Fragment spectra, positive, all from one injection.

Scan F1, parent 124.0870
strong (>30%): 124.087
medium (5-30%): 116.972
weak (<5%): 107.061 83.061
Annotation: Ion formula C6H10N3+; adduct and structure open. Eluted at 11.7 min.

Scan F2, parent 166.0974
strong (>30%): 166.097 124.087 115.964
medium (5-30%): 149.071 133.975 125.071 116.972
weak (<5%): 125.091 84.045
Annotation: Likely formula C8H11N3O ([M+H]+, ion C8H12N3O+). This scan alone may not settle the call. Estimated probability 0.82. Eluted at 11.7 min.
Annotated peaks: 84.045 = C4H6NO+ (loss of C4H6N2); 124.087 = C6H10N3+ (loss of C2H2O); 125.071 = C6H9N2O+ (loss of C2H3N); 149.071 = C8H9N2O+ (loss of NH3); 166.097 = C8H12N3O+ precursor
Candidates for C8H11N3O [M+H]+, with the chance of each: 0.07 N-(2,5-dimethylpyrimidin-4-yl)acetamide, CC(=O)Nc1nc(C)ncc1C (in silico); 0.04 N-(4,6-dimethylpyrimidin-2-yl)acetamide, CC(=O)Nc1nc(C)cc(C)n1; 0.89 other

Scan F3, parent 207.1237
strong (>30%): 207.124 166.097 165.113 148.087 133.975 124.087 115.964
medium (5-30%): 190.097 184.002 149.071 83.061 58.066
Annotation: Ion formula C10H15N4O+; adduct and structure open. Estimated probability 0.95. Eluted at 11.7 min.
Annotated peaks: 58.066 = C3H8N+ (loss of C7H7N3O); 83.061 = C4H7N2+ (loss of C6H8N2O); 124.087 = C6H10N3+ (loss of C4H5NO); 148.087 = C8H10N3+ (loss of C2H5NO); 149.071 = C8H9N2O+ (loss of C2H6N2); 165.113 = C8H13N4+ (loss of C2H2O); 166.097 = C8H12N3O+ (loss of C2H3N); 190.097 = C10H12N3O+ (loss of NH3); 207.124 = C10H15N4O+ precursor

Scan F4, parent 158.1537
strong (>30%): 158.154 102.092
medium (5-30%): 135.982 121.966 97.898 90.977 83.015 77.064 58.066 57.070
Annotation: Best ion formula, uncertain: C9H20NO+. Eluted at 11.8 min.

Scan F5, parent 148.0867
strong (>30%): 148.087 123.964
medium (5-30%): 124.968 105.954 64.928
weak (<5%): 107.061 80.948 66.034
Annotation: Best ion formula, uncertain: C8H10N3+. Eluted at 11.8 min.

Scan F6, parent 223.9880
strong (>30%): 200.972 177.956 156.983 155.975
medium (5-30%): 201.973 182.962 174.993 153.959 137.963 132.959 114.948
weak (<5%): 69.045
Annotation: Reads as inorganic or metal-containing ion. Estimated probability 0.80. Eluted at 11.8 min.

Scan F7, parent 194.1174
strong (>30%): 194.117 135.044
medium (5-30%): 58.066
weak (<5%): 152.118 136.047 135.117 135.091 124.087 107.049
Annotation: Tentatively (4-carboxyphenyl)methyl-trimethylazanium, C[N+](C)(C)Cc1ccc(C(=O)O)cc1 (C11H16NO2, [M]+). Estimated probability 0.55. Eluted at 11.8 min.
Annotated peaks: 58.066 = C3H8N+ (loss of C8H8O2); 107.049 = C7H7O+ (loss of C4H9NO); 135.044 = C8H7O2+ (loss of C3H9N); 135.117 = C10H15+ (loss of CHNO2); 194.117 = C11H16NO2+ precursor
Candidates for C11H16NO2 [M]+, with the chance of each: 0.55 (4-carboxyphenyl)methyl-trimethylazanium, C[N+](C)(C)Cc1ccc(C(=O)O)cc1; 0.06 (3-carboxyphenyl)methyl-trimethylazanium, C[N+](C)(C)Cc1cccc(C(=O)O)c1; 0.39 other

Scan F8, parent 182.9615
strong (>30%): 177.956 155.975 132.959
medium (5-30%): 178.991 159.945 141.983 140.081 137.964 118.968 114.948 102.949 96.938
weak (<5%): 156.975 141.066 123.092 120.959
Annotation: Reads as inorganic or metal-containing ion. Estimated probability 0.80. Eluted at 11.8 min.

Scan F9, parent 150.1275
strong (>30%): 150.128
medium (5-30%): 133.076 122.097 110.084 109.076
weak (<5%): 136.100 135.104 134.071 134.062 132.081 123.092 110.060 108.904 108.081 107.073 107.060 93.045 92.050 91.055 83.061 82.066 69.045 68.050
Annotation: Ion formula C10H16N+; adduct and structure open. Eluted at 11.8 min.

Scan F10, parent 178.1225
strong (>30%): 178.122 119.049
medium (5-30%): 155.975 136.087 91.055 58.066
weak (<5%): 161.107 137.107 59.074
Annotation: Likely formula C11H16NO ([M]+, ion C11H16NO+). Estimated probability 0.86. Eluted at 11.8 min.
Annotated peaks: 58.066 = C3H8N+ (loss of C8H8O); 91.055 = C7H7+ (loss of C4H9NO); 119.049 = C8H7O+ (loss of C3H9N); 178.122 = C11H16NO+ precursor
Candidates for C11H16NO [M]+, with the chance of each: 0.15 trimethyl(phenacyl)azanium, C[N+](C)(C)CC(=O)c1ccccc1; 0.13 (2-formylphenyl)methyl-trimethylazanium, C[N+](C)(C)Cc1ccccc1C=O; 0.04 (4-formylphenyl)methyl-trimethylazanium, C[N+](C)(C)Cc1ccc(C=O)cc1; 0.68 other

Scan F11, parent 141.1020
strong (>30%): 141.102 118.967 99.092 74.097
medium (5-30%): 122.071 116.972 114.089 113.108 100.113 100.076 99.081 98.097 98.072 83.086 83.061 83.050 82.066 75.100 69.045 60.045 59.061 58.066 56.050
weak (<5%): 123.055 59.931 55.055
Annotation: Likely formula C7H12N2O ([M+H]+, ion C7H13N2O+). Estimated probability 0.89. Eluted at 11.8 min.
Annotated peaks: 55.055 = C4H7+ (loss of C3H6N2O); 56.050 = C3H6N+ (loss of C4H7NO); 58.066 = C3H8N+ (loss of C4H5NO); 59.061 = C2H7N2+ (loss of C5H6O); 60.045 = C2H6NO+ (loss of C5H7N); 69.045 = C3H5N2+ (loss of C4H8O); 74.097 = C4H12N+ (loss of C3HNO); 82.066 = C5H8N+ (loss of C2H5NO); 83.050 = C5H7O+ (loss of C2H6N2); 83.061 = C4H7N2+ (loss of C3H6O); 83.086 = C6H11+ (loss of CH2N2O); 98.097 = C6H12N+ (loss of HNCO); 99.081 = C6H11O+ (loss of CH2N2); 99.092 = C5H11N2+ (loss of C2H2O); 100.076 = C5H10NO+ (loss of C2H3N); 113.108 = C6H13N2+ (loss of CO); 141.102 = C7H13N2O+ precursor

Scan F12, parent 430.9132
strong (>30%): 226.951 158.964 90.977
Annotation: Likely salt cluster ion: C6H6O12Na7+. Estimated probability 0.84. Eluted at 11.8 min.

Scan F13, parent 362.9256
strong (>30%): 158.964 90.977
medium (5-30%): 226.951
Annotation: Likely salt cluster ion: C5H5O10Na6+. Estimated probability 0.94. Eluted at 11.8 min.

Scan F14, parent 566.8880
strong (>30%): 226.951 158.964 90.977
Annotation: Reads as inorganic or metal-containing ion. Estimated probability 0.80. Eluted at 11.8 min.

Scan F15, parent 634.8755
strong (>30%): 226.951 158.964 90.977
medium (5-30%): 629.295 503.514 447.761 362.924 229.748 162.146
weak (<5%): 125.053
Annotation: Reads as inorganic or metal-containing ion. Estimated probability 0.80. Eluted at 11.8 min.

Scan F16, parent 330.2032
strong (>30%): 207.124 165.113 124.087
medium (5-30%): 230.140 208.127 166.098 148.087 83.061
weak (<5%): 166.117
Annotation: Best ion formula, uncertain: C16H24N7O+. This ion alone may not settle the call. Estimated probability 0.53. Eluted at 11.8 min.
Annotated peaks: 83.061 = C4H7N2+; 124.087 = C6H10N3+; 148.087 = C8H10N3+ (loss of C8H14N4O); 165.113 = C8H13N4+ (loss of C8H11N3O); 166.098 = C8H12N3O+ (loss of C8H12N4); 207.124 = C10H15N4O+ (loss of C6H9N3); 230.140 = C12H16N5+ (loss of C4H8N2O)

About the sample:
Organism: Rattus norvegicus
Mass spectrometer: Q Exactive
Study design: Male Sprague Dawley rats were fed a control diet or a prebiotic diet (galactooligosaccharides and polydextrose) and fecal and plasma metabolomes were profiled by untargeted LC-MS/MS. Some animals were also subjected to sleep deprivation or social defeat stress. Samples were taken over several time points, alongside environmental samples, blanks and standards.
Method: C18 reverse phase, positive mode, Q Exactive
Material: feces
Time: time point 2
Extract: methanol-water methanol-water (1:1)
Treatment: control diet
Strain: Sprague Dawley
Latitude and longitude as deposited: 42.06 N, 87.67 W
Dataset: ONR Primary - Stool and Plasma
Keywords: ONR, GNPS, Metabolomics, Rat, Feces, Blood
